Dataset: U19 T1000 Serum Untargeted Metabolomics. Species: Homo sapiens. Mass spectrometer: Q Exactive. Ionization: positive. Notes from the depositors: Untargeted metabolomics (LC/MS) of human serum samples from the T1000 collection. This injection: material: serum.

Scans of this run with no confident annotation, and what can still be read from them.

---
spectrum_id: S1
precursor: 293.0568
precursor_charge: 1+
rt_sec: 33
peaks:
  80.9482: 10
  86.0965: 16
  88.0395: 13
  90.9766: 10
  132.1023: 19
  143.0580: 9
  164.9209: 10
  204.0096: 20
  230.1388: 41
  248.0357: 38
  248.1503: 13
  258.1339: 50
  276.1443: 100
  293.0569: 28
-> The ion is C11H14N2NaO4S+. Another ion of the same compound would help confirm this. Some main peaks are unassigned, so the spectrum may be mixed.

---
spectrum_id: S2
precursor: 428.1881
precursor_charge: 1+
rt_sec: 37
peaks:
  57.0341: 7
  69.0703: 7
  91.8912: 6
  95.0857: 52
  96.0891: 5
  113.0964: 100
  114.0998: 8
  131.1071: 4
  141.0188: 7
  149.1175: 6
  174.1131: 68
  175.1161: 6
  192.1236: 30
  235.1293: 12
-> Ion formula probably C15H30N3O11+. Another ion of the same compound would help confirm this. (p = 0.76)

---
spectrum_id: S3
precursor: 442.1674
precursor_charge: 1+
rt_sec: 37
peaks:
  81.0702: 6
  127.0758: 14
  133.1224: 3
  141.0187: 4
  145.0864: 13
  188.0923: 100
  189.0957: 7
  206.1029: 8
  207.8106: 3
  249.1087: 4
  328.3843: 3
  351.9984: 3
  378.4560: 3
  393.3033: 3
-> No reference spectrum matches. Candidate ion formulas, none certain: C15H28N3O12+, score 0.55. If C15H28N3O12+: assigned ions: 206.1029 C8H16NO5+, 188.0923 C8H14NO4+, 145.0864 C7H13O3+, 141.0187 C6H5O4+, 127.0758 C7H11O2+, 81.0702 C6H9+.

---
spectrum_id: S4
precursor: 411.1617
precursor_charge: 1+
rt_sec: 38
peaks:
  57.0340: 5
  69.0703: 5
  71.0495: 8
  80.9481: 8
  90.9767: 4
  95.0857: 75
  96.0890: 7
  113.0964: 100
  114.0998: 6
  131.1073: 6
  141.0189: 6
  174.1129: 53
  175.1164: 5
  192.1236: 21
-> Ion formula probably C15H27N2O11+. (p = 0.80).
Candidates for C15H26N2O11 [M+H]+, with the chance of each: CC(CC(C)(COC(N)=O)COC(N)=O)OC1OC(C(=O)O)C(O)C(O)C1O: 35% | not listed: 65%

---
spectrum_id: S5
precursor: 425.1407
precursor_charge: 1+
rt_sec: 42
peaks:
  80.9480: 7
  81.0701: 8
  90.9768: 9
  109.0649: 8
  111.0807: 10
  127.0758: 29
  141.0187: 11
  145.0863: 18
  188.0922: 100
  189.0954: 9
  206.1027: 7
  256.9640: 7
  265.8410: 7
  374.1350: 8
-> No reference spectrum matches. Candidate ion formulas, none certain: C15H25N2O12+, score 0.36. Fragments with one fitting formula: 145.0863 C7H13O3+, 141.0187 C6H5O4+, 127.0758 C7H11O2+, 111.0807 C7H11O+, 109.0649 C7H9O+, 81.0701 C6H9+.

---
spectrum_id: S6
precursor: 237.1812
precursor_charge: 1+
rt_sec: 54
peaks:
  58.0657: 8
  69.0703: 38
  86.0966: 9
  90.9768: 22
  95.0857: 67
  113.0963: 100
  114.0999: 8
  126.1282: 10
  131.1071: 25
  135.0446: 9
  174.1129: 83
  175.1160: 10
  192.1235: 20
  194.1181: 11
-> Ion formula probably C10H25N2O4+. (p = 0.75)

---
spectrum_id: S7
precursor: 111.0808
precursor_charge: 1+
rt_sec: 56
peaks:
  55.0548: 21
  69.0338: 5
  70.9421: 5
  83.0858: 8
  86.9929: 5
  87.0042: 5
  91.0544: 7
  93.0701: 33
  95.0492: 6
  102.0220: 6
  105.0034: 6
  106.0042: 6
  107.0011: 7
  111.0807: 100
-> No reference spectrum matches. No confident formula. Mass differences fit H2O to 93.0701, CO to 83.0858, C3H6 to 69.0338. Fragments with one fitting formula: 95.0492 C6H7O+, 93.0701 C7H9+, 83.0858 C6H11+, 69.0338 C4H5O+, 55.0548 C4H7+.

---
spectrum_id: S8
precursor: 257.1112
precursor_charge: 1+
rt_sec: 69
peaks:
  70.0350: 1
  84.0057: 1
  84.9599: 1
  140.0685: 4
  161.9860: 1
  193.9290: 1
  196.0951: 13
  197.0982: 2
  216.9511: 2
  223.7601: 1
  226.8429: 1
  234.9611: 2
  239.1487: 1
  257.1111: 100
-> C9H18N2NaO5+; most likely C9H18N2O5 as [M+Na]+. No structure assigned. Likely class: Carboxylic acids and derivatives. Another ion of the same compound would help confirm this. (p = 0.87)

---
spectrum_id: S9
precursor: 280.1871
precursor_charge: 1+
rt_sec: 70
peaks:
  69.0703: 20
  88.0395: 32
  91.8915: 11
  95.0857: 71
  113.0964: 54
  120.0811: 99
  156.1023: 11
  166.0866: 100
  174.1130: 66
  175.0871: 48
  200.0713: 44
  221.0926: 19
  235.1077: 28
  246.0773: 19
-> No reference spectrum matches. No confident formula. Fragments with one fitting formula: 174.1130 C8H16NO3+, 156.1023 C8H14NO2+, 113.0964 C7H13O+, 95.0857 C7H11+, 88.0395 C3H6NO2+, 69.0703 C5H9+.

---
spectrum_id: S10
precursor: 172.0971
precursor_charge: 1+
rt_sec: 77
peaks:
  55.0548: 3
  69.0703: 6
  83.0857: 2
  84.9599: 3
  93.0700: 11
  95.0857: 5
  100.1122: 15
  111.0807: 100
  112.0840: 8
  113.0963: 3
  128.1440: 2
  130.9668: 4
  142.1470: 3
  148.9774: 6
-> C8H14NO3+; most likely C8H13NO3 as [M+H]+. No structure assigned. (p = 0.85)

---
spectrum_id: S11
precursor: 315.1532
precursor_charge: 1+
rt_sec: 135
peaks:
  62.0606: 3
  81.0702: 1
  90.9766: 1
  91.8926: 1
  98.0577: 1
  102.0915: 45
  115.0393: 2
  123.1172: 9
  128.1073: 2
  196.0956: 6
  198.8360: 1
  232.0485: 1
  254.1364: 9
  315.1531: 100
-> Ion formula probably C12H24N2NaO6+. (p = 0.65)

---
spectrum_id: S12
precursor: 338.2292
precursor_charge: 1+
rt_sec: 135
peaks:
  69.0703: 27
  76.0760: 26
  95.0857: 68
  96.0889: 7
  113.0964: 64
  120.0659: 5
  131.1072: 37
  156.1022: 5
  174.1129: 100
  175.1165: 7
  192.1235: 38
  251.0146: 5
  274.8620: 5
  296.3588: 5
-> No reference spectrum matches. Candidate ion formulas, none certain: C14H32N3O6+, score 0.42. Fragments with one fitting formula: 174.1129 C8H16NO3+, 131.1072 C7H15O2+, 120.0659 C4H10NO3+, 113.0964 C7H13O+, 95.0857 C7H11+, 76.0760 C3H10NO+, 69.0703 C5H9+.

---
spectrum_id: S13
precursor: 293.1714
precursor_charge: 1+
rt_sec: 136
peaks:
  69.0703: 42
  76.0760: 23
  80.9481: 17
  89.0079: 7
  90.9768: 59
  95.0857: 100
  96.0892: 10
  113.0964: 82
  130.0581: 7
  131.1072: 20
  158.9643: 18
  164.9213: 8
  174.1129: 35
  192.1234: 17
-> Ion formula probably C12H25N2O6+. Likely class: Carboxylic acids and derivatives. (p = 0.51).
Candidates for C12H24N2O6 [M+H]+, with the chance of each: CC(O)CC(C)(COC(N)=O)COC(=O)NC(C)CO (in silico): 19% | not listed: 81%

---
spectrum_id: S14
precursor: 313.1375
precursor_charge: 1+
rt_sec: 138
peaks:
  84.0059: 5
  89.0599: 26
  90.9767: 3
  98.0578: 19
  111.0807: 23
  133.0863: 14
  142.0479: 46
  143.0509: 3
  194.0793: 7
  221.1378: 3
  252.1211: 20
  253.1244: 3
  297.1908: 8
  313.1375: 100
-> Assigned ions: 142.0479 C4H9NNaO3+, 89.0599 C4H9O2+. Ion formula probably C12H22N2NaO6+. (p = 0.61)

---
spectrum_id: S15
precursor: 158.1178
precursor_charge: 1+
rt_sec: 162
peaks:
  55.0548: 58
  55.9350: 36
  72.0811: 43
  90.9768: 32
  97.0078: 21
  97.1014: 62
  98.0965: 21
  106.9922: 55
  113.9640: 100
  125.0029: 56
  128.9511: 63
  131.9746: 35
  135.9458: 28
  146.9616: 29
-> The ion is C8H16NO2+. Another ion of the same compound would help confirm this. Some main peaks are unassigned, so the spectrum may be mixed.

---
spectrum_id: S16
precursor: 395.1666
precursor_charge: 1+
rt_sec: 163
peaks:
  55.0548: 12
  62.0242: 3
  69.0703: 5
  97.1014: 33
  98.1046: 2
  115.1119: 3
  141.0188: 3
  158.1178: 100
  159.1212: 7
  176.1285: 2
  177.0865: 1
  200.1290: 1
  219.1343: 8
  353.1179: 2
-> Tentatively CCCC(C)(COC(N)=O)COC(=O)NC1OC(C(=O)O)C(O)C(O)C1O (C15H26N2O10, [M+H]+). Likely class: Carboxylic acids and derivatives. (p = 0.65).
Candidates for C15H26N2O10 [M+H]+, with the chance of each: CCCC(C)(COC(N)=O)COC(=O)NC1OC(C(=O)O)C(O)C(O)C1O: 65% | not listed: 35%

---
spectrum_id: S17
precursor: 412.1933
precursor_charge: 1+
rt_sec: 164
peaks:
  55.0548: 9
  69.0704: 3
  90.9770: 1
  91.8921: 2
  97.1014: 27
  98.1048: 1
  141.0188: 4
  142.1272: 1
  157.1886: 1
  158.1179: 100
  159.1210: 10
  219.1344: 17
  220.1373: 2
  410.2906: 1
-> Tentatively CCCC(C)(COC(N)=O)COC(=O)NC1OC(C(=O)O)C(O)C(O)C1O (C15H26N2O10, [M+NH4]+). (p = 0.66).
Candidates for C15H26N2O10 [M+NH4]+, with the chance of each: CCCC(C)(COC(N)=O)COC(=O)NC1OC(C(=O)O)C(O)C(O)C1O: 66% | not listed: 34%

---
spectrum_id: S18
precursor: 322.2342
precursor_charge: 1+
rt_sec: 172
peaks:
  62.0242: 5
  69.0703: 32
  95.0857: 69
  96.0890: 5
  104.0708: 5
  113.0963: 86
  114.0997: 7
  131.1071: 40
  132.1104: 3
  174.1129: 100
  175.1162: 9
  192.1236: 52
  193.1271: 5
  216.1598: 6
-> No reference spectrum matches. No confident formula. Fragments with one fitting formula: 174.1129 C8H16NO3+, 131.1071 C7H15O2+, 113.0963 C7H13O+, 95.0857 C7H11+, 69.0703 C5H9+.

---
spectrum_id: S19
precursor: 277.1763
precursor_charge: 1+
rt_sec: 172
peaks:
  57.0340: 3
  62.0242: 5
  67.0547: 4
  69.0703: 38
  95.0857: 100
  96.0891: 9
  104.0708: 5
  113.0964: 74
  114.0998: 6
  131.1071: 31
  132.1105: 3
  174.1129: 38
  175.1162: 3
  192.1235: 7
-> Tentatively CC(O)CC(C)(COC(N)=O)COC(=O)NC(C)C (C12H24N2O5, [M+H]+). Likely class: Carboxylic acids and derivatives. (p = 0.54).
Candidates for C12H24N2O5 [M+H]+, with the chance of each: CC(O)CC(C)(COC(N)=O)COC(=O)NC(C)C: 54% | CCCNC(=O)OCC(C)(COC(N)=O)CC(C)O (in silico): 3% | not listed: 43%

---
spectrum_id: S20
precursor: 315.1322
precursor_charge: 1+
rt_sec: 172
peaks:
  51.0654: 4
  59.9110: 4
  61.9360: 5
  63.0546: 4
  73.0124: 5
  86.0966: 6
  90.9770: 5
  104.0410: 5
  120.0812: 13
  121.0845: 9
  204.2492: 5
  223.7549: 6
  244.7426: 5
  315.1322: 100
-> The ion is C12H24KN2O5+. Another ion of the same compound would help confirm this.

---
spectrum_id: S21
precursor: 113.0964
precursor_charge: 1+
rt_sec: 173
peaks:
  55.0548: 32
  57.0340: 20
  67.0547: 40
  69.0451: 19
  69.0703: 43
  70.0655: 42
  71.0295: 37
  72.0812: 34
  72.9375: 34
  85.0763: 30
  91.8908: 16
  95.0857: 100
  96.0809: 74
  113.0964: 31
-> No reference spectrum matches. No confident formula. Mass differences fit H2O to 95.0857, C2H6O to 67.0547, C4H8 to 57.0340. Fragments with one fitting formula: 95.0857 C7H11+, 85.0763 C4H9N2+, 72.0812 C4H10N+, 70.0655 C4H8N+, 69.0703 C5H9+, 67.0547 C5H7+, 57.0340 C3H5O+, 55.0548 C4H7+.

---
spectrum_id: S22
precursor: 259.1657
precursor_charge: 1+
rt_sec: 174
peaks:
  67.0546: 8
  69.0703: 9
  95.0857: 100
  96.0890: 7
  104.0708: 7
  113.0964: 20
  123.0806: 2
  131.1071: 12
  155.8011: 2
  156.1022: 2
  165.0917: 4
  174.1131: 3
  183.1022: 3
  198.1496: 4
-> C12H23N2O4+; most likely C12H22N2O4 as [M+H]+. No structure assigned. Likely class: Carboxylic acids and derivatives. (p = 0.70)

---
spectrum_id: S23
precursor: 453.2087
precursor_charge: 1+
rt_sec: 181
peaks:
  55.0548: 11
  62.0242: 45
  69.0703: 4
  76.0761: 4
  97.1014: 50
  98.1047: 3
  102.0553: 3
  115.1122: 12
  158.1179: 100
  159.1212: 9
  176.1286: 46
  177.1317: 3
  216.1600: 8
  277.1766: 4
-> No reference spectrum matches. Candidate ion formulas, none certain: C18H33N2O11+, score 0.50. Fragments with one fitting formula: 158.1179 C8H16NO2+, 115.1122 C7H15O+, 97.1014 C7H13+, 55.0548 C4H7+.

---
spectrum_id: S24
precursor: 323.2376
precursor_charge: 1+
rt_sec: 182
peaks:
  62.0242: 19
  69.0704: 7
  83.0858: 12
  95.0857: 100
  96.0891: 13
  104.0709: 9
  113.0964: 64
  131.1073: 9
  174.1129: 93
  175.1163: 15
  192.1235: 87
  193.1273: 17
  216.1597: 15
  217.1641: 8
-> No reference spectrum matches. No confident formula. Fragments with one fitting formula: 131.1073 C7H15O2+, 113.0964 C7H13O+, 104.0709 C4H10NO2+, 95.0857 C7H11+, 83.0858 C6H11+, 69.0704 C5H9+.

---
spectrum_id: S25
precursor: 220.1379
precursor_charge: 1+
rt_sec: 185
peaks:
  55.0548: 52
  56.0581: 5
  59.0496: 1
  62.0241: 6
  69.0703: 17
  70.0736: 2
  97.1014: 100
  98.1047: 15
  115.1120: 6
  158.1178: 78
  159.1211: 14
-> Tentatively Meprobamate, CCCC(C)(COC(N)=O)COC(N)=O (C9H18N2O4, [M+H]+). Likely class: Carboxylic acids and derivatives. What was isolated is the M+1 isotope of that ion. (p = 0.70)

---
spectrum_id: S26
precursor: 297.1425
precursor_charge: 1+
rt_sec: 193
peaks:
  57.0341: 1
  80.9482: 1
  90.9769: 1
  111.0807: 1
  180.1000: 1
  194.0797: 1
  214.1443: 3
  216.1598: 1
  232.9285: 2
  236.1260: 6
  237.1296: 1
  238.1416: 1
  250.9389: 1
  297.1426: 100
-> Fragments: 236.1260 C11H19NNaO3+, 214.1443 C11H20NO3+. Ion formula probably C12H22N2NaO5+. (p = 0.64)

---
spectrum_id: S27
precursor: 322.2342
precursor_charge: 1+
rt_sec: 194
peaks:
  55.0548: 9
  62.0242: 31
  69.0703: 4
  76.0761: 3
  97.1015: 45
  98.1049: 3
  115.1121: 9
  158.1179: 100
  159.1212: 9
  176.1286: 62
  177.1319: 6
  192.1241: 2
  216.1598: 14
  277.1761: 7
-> Ion formula probably C14H32N3O5+. (p = 0.61)

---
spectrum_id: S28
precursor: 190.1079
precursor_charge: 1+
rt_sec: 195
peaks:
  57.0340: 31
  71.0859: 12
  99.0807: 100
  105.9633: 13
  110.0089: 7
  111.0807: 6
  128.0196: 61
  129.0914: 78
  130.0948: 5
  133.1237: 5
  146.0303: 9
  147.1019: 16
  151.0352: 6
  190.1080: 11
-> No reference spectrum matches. No confident formula. Mass differences fit HNCO to 147.1019. Fragments with one fitting formula: 147.1019 C7H15O3+, 129.0914 C7H13O2+, 111.0807 C7H11O+, 99.0807 C6H11O+, 71.0859 C5H11+, 57.0340 C3H5O+.

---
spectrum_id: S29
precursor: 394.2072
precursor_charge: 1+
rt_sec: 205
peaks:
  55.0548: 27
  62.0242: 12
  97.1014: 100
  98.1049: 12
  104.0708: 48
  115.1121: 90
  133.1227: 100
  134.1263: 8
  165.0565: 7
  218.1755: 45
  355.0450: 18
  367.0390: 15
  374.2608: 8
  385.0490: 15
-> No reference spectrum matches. Candidate ion formulas, none certain: C17H32NO9+, score 0.42. Mass differences fit C6H8O6 to 218.1755. Fragments with one fitting formula: 133.1227 C7H17O2+, 115.1121 C7H15O+, 104.0708 C4H10NO2+, 97.1014 C7H13+, 55.0548 C4H7+.
